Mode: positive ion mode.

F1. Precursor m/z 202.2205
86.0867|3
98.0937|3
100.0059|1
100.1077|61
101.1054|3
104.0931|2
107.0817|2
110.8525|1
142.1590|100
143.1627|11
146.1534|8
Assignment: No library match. No confident formula. RT 11.4 min.

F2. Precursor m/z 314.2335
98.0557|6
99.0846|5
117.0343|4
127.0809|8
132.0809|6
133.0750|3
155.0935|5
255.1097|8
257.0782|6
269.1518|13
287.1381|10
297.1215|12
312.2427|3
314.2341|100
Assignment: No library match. No confident formula. Fragments with one fitting formula: 133.0750 C8H9N2+. RT 7.7 min.

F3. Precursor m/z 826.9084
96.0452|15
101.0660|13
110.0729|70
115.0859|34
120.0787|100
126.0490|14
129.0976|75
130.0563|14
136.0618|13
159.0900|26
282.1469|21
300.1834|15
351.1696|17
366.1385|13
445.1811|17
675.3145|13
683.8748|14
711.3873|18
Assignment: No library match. No confident formula. Fragments with one fitting formula: 115.0859 C5H11N2O+, 96.0452 C5H6NO+. RT 7.8 min.

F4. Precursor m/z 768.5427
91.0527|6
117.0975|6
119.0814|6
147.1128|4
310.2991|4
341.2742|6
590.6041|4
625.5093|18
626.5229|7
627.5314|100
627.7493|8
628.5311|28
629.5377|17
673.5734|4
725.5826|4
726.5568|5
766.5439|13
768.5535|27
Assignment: Best ion formula, uncertain: C43H79NO8P+. Likely class: Glycerophospholipids. Confidence 0.74. RT 11.6 min.
Peaks:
m/z 768.5535 precursor
m/z 627.5314 C41H71O4+
m/z 626.5229 C37H73NO4P+
m/z 91.0527 C7H7+

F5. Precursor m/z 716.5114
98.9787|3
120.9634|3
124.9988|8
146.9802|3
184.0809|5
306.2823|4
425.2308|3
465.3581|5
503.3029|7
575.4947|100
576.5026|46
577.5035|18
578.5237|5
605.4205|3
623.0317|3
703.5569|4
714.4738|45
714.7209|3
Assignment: Likely formula C39H74NO8P ([M+H]+, ion C39H75NO8P+). A better scan would help confirm this. Confidence 0.71. RT 10.8 min.
Peaks:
m/z 465.3581 C28H49O5+
m/z 124.9988 C2H6O4P+

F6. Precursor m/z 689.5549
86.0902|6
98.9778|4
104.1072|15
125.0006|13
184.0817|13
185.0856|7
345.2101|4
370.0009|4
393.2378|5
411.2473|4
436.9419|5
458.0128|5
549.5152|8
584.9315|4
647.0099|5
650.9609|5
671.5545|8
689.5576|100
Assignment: Best ion formula, uncertain: C38H78N2O6P+. RT 9.5 min.

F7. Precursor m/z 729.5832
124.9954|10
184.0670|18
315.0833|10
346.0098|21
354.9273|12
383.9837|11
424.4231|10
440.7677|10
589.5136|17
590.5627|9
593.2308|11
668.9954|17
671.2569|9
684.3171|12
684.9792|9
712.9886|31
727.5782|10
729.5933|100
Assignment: Best ion formula, uncertain: C41H82N2O6P+. RT 8.4 min.

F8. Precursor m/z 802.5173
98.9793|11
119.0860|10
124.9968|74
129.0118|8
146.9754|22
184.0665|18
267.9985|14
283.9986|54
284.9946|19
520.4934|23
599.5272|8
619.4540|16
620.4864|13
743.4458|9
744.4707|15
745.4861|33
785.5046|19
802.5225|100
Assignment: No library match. No confident formula. Mass differences fit C3H9N to 743.4458. Fragments with one fitting formula: 119.0860 C9H11+. RT 11.5 min.

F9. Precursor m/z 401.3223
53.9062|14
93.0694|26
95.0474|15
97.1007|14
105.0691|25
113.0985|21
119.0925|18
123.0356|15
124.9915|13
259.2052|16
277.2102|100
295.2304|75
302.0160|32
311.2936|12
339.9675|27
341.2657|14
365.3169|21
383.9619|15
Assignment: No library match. No confident formula. Fragments with one fitting formula: 105.0691 C8H9+, 97.1007 C7H13+, 93.0694 C7H9+. RT 10.0 min.

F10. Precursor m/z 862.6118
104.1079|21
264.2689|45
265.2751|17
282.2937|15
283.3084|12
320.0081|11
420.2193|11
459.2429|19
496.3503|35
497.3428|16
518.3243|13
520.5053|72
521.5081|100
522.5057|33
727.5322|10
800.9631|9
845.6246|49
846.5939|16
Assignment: Composition C46H88NO13+; not identified further. Likely class: Sphingolipids. A better scan would help confirm this. Confidence 0.92. RT 9.7 min.
Peaks:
m/z 846.5939 C45H84NO13+ (loss of CH4)
m/z 845.6246 C46H87NO12+•
m/z 727.5322 C41H75O10+
m/z 520.5053 C34H66NO2+
m/z 497.3428 C28H49O7+
m/z 459.2429 C19H39O12+
m/z 420.2193 C19H34NO9+
m/z 264.2689 C18H34N+

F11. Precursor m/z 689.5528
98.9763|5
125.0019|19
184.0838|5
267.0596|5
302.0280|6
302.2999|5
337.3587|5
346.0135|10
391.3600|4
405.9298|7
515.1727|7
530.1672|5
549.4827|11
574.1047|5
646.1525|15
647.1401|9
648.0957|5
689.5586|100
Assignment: Best ion formula, uncertain: C38H78N2O6P+. RT 8.9 min.

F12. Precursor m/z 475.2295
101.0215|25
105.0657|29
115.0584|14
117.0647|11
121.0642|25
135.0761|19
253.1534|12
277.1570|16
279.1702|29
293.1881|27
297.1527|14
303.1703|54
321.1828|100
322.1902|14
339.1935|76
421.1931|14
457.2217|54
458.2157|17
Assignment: Likely Methylprednisolone hemisuccinate, CC1CC2C(C(O)CC3(C)C2CCC3(O)C(=O)COC(=O)CCC(=O)O)C2(C)C=CC(=O)C=C12 or a close isomer (C26H34O8, [M+H]+). Likely class: Steroids and steroid derivatives. Confidence 0.90. RT 7.9 min.
Peaks:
m/z 457.2217 C26H33O7+ (loss of H2O)
m/z 339.1935 C22H27O3+
m/z 322.1902 C22H26O2+•
m/z 321.1828 C22H25O2+
m/z 297.1527 C12H25O8+
m/z 293.1881 C21H25O+
m/z 277.1570 C20H21O+
m/z 121.0642 C8H9O+
Chance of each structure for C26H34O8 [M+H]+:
Methylprednisolone hemisuccinate, CC1CC2C(C(O)CC3(C)C2CCC3(O)C(=O)COC(=O)CCC(=O)O)C2(C)C=CC(=O)C=C12 24%
CC1CC2C(C(OC(=O)CCC(=O)O)CC3(C)C2CCC3(O)C(=O)CO)C2(C)C=CC(=O)C=C12 14%
CC1CC2C(C(O)CC3(C)C2CCC3(OC(=O)CCC(=O)O)C(=O)CO)C2(C)C=CC(=O)C=C12 12%
CC1=CC(=O)C=C2CCC3C(C(O)CC4(C)C3CCC4(O)C(=O)COC(=O)CCC(=O)O)C12C 10%
other 40%

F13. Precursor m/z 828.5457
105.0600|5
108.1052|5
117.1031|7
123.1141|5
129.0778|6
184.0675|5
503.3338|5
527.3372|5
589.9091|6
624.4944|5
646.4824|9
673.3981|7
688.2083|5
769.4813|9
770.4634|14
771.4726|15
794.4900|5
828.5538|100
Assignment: Best ion formula, uncertain: C46H80NNaO8P+. Another ion of the same compound would help confirm this. RT 11.6 min.

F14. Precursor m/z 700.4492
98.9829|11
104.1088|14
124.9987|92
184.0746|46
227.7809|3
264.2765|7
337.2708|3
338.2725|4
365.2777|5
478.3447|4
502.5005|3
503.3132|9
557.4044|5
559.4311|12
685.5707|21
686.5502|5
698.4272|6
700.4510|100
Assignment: Best ion formula, uncertain: C37H67NO9P+. Likely class: Glycerophospholipids. Confidence 0.57. RT 11.2 min.
Peaks:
m/z 700.4510 precursor
m/z 559.4311 C35H59O5+
m/z 503.3132 C26H48O7P+
m/z 478.3447 C28H49NO3P+
m/z 365.2777 C19H42O4P+
m/z 184.0746 C12H10NO+
m/z 124.9987 C2H6O4P+
m/z 98.9829 H4O4P+

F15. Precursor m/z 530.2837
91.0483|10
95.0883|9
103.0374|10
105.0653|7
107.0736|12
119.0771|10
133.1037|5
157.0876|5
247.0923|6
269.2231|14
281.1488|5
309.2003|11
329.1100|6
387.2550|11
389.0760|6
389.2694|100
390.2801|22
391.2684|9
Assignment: Best ion formula, uncertain: C26H45NO8P+. RT 9.9 min.
Peaks:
m/z 389.2694 C24H37O4+
m/z 281.1488 C12H26O5P+
m/z 269.2231 C20H29+
m/z 247.0923 C7H20O7P+
m/z 107.0736 C7H9N+•
m/z 103.0374 C4H7O3+

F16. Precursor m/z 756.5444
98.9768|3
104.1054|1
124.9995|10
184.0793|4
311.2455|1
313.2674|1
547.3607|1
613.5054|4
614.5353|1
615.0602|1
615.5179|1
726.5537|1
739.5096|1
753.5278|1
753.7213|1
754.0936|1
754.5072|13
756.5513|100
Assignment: Best ion formula, uncertain: C42H79NO8P+. A better scan would help confirm this. RT 10.9 min.

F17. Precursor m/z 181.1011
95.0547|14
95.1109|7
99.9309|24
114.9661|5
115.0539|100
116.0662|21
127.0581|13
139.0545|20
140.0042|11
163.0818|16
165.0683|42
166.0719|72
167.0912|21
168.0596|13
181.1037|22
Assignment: Best ion formula, uncertain: C14H13+. The call may need more than this one scan. Some main peaks are unassigned, so the spectrum may be mixed. RT 8.5 min.

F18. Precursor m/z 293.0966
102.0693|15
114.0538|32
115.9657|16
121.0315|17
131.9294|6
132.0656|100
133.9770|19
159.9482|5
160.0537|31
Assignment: Likely EDTA, O=C(O)CN(CCN(CC(=O)O)CC(=O)O)CC(=O)O or a close isomer (C10H16N2O8, [M+H]+). Likely class: Carboxylic acids and derivatives. Confidence 0.85. RT 8.6 min.
Peaks:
m/z 132.0656 C5H10NO3+
m/z 114.0538 C5H8NO2+
Chance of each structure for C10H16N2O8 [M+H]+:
EDTA, O=C(O)CN(CCN(CC(=O)O)CC(=O)O)CC(=O)O 36%
O=CC(O)N(CCN(CC(=O)O)CC(=O)O)CC(=O)O 6%
other 58%

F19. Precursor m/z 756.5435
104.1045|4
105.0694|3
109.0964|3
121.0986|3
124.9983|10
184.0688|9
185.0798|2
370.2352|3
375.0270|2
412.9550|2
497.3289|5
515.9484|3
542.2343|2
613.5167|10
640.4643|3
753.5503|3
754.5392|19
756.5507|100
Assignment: Best ion formula, uncertain: C42H79NO8P+. RT 9.9 min.

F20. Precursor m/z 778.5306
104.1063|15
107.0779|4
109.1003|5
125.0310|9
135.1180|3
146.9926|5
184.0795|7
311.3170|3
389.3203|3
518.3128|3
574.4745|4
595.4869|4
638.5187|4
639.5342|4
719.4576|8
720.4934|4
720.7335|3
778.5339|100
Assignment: A weak lead: PC 34:3, C42H78NO8P, [M+Na]+. Another ion of the same compound would help confirm this. Confidence 0.58. RT 11.6 min.
Peaks:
m/z 778.5339 precursor
m/z 719.4576 C39H69NaO8P+ (loss of C3H9N)
m/z 638.5187 C36H74NNaO4P+
m/z 518.3128 C28H48NaO5P+•
m/z 389.3203 C29H41+
m/z 109.1003 C8H13+
m/z 104.1063 C5H14NO+

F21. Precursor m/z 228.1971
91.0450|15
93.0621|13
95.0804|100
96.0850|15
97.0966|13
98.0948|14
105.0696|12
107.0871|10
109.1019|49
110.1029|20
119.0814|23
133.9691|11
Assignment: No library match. No confident formula. RT 8.2 min.

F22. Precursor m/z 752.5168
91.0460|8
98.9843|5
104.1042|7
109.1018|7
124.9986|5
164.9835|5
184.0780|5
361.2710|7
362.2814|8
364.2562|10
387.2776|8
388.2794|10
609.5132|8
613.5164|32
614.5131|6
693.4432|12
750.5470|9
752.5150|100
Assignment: A weak lead: PC 34:4;O, C42H76NO9P, [M+H-H2O]+. Confidence 0.57. RT 11.6 min.
Peaks:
m/z 752.5150 precursor
m/z 693.4432 C39H66O8P+ (loss of C3H9N)
m/z 614.5131 C39H68NO4+
m/z 613.5164 C40H69O4+
m/z 364.2562 C22H36O4+•
m/z 361.2710 C23H37O3+
m/z 124.9986 C2H6O4P+
m/z 109.1018 C8H13+
m/z 98.9843 H4O4P+

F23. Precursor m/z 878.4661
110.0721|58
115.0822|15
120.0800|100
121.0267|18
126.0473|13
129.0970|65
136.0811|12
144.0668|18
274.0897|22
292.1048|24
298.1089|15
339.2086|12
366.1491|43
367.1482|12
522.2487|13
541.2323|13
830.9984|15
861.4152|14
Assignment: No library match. No confident formula. Fragments with one fitting formula: 120.0800 C8H10N+. Commonly read as 120.0800 (phenylalanine immonium), though other structures fit. RT 7.8 min.

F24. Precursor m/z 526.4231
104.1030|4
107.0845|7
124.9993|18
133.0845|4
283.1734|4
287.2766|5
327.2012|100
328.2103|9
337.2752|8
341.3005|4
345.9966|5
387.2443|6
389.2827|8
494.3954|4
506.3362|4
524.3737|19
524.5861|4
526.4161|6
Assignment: Best ion formula, uncertain: C34H56NO3+. Some main peaks are unassigned, so the spectrum may be mixed. RT 10.6 min.

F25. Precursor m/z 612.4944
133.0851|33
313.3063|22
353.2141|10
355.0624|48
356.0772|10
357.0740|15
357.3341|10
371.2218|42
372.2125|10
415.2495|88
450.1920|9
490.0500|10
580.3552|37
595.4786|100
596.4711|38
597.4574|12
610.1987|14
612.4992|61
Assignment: Best ion formula, uncertain: C39H66NO4+. Some main peaks are unassigned, so the spectrum may be mixed. RT 11.9 min.

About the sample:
Organism: Homo sapiens
MS platform: micrOTOF-Q II
Study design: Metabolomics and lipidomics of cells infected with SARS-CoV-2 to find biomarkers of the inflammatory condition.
Method: HPLC-MS, micrOTOF-Q II
Dataset: Study on the metabolomics and lipidomics approach of cells infected by SARS-CoV-2 virus (Brazil)
Accession: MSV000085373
